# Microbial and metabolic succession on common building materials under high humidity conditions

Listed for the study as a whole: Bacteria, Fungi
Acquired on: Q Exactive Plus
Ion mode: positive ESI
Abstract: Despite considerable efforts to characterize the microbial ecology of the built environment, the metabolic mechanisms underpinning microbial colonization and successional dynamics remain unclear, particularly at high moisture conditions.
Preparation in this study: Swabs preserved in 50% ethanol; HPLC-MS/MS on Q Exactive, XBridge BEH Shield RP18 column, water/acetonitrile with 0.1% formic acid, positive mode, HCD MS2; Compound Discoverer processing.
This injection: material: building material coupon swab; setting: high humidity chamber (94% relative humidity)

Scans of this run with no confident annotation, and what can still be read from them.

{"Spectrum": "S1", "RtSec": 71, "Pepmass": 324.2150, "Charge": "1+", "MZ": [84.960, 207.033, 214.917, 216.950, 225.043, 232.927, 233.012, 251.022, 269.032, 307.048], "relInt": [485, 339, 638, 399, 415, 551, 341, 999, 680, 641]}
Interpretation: Likely formula C18H26O4 ([M+NH4]+, ion C18H30NO4+). Some main peaks are unassigned, so the spectrum may be mixed.

{"Spectrum": "S2", "RtSec": 81, "Pepmass": 391.2831, "Charge": "1+", "MZ": [84.960, 149.023, 150.027, 162.947, 198.939, 214.916, 216.950, 217.950, 232.928, 236.920], "relInt": [47, 999, 39, 32, 33, 186, 62, 32, 154, 51], "assignment": ["", "C8H5O3+", "", "", "", "", "", "", "", ""]}
Interpretation: [M+H]+ of C24H38O4; a weak lead is Diisooctyl phthalate, CC(C)CCCCCOC(=O)c1ccccc1C(=O)OCCCCCC(C)C or something close to it. Class: Benzene and substituted derivatives.
Candidates for C24H38O4 [M+H]+, with the chance of each: 0.06 Diisooctyl phthalate, CC(C)CCCCCOC(=O)c1ccccc1C(=O)OCCCCCC(C)C | 0.05 Di-n-2-propylpentylphthalate, CCCC(CCC)COC(=O)c1ccccc1C(=O)OCC(CCC)CCC | 0.04 Dioctyl Phthalate, CCCCCCCCOC(=O)c1ccccc1C(=O)OCCCCCCCC | 0.85 other

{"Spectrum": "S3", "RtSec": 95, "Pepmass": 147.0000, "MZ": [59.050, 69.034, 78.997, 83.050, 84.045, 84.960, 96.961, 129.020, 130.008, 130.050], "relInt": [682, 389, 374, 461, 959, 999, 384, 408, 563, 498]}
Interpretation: Fragments with one fitting formula: 69.034 C4H5O+.
